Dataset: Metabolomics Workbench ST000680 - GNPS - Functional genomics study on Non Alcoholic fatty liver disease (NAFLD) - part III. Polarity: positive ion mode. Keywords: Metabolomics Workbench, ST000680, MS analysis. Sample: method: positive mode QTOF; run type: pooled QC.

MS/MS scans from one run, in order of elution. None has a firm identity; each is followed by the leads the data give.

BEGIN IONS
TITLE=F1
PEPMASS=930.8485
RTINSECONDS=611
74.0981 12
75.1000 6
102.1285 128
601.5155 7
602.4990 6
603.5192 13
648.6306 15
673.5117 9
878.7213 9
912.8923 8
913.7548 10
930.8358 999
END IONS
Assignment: Tentative composition C59H112NO6+. Confidence 0.65.
Peaks: 601.5155: C39H69O4+; 603.5192: C38H69NO4+•; 648.6306: C42H82NO3+

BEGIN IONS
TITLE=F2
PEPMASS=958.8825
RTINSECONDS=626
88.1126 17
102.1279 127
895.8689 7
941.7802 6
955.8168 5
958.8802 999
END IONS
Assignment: By mass alone: 102.1279 C6H16N+, 88.1126 C5H14N+. No formula scored well. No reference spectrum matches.

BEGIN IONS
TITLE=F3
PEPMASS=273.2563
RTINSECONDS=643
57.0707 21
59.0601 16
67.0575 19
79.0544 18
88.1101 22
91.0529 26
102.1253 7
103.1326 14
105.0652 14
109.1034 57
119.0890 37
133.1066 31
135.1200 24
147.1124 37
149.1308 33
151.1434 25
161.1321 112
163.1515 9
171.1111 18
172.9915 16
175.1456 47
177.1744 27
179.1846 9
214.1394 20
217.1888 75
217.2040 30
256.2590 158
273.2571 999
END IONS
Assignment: By mass alone: 161.1321 C12H17+, 79.0544 C6H7+, 59.0601 C2H7N2+, 57.0707 C4H9+. No formula scored well. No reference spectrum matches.

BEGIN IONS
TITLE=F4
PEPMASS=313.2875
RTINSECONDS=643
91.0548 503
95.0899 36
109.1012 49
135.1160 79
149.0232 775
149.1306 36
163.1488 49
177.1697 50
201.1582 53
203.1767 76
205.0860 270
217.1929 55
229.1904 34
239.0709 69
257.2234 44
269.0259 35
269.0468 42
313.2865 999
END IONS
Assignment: By mass alone: 163.1488 C12H19+, 135.1160 C10H15+, 109.1012 C8H13+, 91.0548 C7H7+. Commonly read as 91.0548 (benzyl or tropylium), though other structures fit. No formula scored well. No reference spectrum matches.

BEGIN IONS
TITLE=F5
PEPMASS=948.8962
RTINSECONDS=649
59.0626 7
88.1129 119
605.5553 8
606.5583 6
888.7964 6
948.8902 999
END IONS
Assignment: Tentative composition C60H118NO6+. This scan alone may not settle the call. Confidence 0.70.

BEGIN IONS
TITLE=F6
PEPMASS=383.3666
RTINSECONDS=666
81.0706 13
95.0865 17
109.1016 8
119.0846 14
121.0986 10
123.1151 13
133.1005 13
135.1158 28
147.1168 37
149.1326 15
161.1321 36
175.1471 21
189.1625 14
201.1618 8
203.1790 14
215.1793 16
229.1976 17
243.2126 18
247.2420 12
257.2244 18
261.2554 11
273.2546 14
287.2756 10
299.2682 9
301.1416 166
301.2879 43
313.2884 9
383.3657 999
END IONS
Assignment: Tentative composition C28H47+. This scan alone may not settle the call.

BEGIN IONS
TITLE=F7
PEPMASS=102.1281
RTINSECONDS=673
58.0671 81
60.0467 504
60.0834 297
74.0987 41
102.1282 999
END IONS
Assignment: Tentative composition C6H16N+.

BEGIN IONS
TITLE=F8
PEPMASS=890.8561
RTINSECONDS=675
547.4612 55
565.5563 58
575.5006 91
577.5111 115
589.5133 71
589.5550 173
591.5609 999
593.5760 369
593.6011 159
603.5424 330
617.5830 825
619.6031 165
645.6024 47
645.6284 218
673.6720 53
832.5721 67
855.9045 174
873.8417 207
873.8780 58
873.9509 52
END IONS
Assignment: Composition C57H112NO5+; not identified further. Likely class: Glycerolipids. This scan alone may not settle the call. Confidence 0.97.
Peaks: 565.5563: C37H73O3+; 589.5550: C39H73O3+; 617.5830: C41H77O3+; 619.6031: C41H79O3+
